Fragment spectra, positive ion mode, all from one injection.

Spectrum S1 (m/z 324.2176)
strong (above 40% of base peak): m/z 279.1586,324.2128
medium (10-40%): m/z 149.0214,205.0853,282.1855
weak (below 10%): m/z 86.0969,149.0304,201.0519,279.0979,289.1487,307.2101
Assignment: Precursor loses C2H7N to 279.1586. Fragments with one fitting formula: 86.0969 C5H12N+. Eluted at 5.5 min.

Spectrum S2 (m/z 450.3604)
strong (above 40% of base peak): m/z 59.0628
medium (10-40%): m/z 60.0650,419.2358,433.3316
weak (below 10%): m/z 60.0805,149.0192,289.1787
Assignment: Precursor loses NH3 to 433.3316. Fragments with one fitting formula: 60.0805 C3H10N+. Eluted at 5.2 min.

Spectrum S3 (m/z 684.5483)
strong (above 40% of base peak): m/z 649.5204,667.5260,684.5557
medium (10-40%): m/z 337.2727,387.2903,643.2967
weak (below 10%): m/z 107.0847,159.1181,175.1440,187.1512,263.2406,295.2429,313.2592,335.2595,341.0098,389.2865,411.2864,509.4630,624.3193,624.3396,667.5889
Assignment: Best ion formula, uncertain: C43H72NO5+. The selected precursor is its M+2 isotope peak. Eluted at 7.3 min.

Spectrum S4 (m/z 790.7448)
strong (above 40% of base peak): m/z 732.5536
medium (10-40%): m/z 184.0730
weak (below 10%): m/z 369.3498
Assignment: Best ion formula, uncertain: C54H96NO2+. Much of the strong signal is not assigned to this ion. Eluted at 6.0 min.

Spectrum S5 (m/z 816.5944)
strong (above 40% of base peak): m/z 816.5919 [precursor]
medium (10-40%): m/z 184.0728,758.5708
weak (below 10%): m/z 675.5401,756.5629 [C44H80NNaO5P+],757.5061,759.5637,760.5762
Assignment: Best ion formula, uncertain: C46H84NNaO7P+. Eluted at 6.5 min.

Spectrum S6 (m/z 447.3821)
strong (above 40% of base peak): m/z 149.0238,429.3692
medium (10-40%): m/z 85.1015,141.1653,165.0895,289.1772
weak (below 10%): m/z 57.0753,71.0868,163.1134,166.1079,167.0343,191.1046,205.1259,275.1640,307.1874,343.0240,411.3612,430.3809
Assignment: Precursor loses H2O to 429.3692. Fragments with one fitting formula: 85.1015 C6H13+. Eluted at 5.5 min.

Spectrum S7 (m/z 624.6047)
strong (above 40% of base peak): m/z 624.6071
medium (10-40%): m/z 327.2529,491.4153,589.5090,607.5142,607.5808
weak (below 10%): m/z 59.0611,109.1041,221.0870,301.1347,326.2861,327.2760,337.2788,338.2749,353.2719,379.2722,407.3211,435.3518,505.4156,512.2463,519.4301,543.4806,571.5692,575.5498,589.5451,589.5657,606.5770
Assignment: Precursor loses H2O + NH3 to 589.5657. Fragments with one fitting formula: 59.0611 C2H7N2+. Eluted at 7.5 min.

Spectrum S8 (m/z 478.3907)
strong (above 40% of base peak): m/z 88.1124 [C5H14N+],478.3870 [precursor]
weak (below 10%): m/z 167.9909,396.4265,419.3087
Assignment: Best ion formula, uncertain: C29H52NO4+. Likely class: Steroids and steroid derivatives. Eluted at 7.5 min.

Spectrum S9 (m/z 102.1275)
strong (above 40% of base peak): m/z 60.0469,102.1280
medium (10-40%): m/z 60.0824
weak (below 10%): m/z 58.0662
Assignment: Best ion formula, uncertain: C6H16N+. Eluted at 5.4 min.

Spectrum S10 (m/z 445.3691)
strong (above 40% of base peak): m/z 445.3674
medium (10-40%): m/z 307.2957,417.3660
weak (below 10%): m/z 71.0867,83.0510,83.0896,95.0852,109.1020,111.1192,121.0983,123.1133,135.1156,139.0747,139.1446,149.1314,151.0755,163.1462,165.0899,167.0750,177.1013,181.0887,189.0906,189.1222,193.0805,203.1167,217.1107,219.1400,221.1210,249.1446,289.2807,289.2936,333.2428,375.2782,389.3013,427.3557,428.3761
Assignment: Best ion formula, uncertain: C29H49O3+. This spectrum alone may not be enough to confirm it. Eluted at 7.0 min.

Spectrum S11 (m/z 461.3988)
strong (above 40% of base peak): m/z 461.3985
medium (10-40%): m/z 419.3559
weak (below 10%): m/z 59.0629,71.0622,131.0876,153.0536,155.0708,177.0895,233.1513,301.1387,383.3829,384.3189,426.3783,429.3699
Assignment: Best ion formula, uncertain: C30H53O3+. This spectrum alone may not be enough to confirm it. Eluted at 5.2 min.

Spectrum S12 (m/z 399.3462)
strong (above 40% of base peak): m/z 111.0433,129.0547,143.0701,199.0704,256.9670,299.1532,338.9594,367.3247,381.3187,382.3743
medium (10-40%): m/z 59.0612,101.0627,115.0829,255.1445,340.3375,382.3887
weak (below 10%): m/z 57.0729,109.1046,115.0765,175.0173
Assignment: Ion formula C24H47O4+; adduct and structure open. Eluted at 5.4 min.

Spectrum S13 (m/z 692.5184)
strong (above 40% of base peak): m/z 692.5206 [precursor]
medium (10-40%): m/z 184.0724 [C5H15NO4P+],413.2665 [C19H42O7P+],414.2702
weak (below 10%): m/z 125.0031,185.0739,301.1398 [C11H26O7P+],302.1408
Assignment: A weak lead: PC 29:0, C37H74NO8P, [M+H]+. Eluted at 5.6 min.

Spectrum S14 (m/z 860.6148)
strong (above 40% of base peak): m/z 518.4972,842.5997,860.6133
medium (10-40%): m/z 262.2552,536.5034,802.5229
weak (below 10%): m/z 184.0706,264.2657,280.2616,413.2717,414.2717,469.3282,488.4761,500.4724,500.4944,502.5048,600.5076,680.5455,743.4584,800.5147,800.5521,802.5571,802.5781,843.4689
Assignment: Precursor loses H2O to 842.5997, C12H20O10 to 536.5034. Eluted at 5.4 min.

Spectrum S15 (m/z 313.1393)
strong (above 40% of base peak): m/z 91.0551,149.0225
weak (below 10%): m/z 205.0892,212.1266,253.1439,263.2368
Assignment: Tentative formulas, best first: C14H21N2O6+, score 0.65. If right, neutral C14H20N2O6, [M+H]+. Assuming C14H21N2O6+: assigned ions: 212.1266 C11H18NO3+, 149.0225 C8H5O3+, 91.0551 C7H7+. Eluted at 7.0 min.

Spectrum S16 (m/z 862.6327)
strong (above 40% of base peak): m/z 862.6301 [precursor]
medium (10-40%): m/z 184.0723 [C5H15NO4P+],806.5768 [C47H83O8P+•]
weak (below 10%): m/z 185.0753,764.6227,764.6547,780.5569 [C44H79NO8P+]
Assignment: Best ion formula, uncertain: C50H89NO8P+. Eluted at 6.5 min.

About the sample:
Sample metadata: method: positive mode QTOF; run type: pooled QC
Data set: Metabolomics Workbench ST000680 - GNPS - Functional genomics study on Non Alcoholic fatty liver disease (NAFLD) - part III
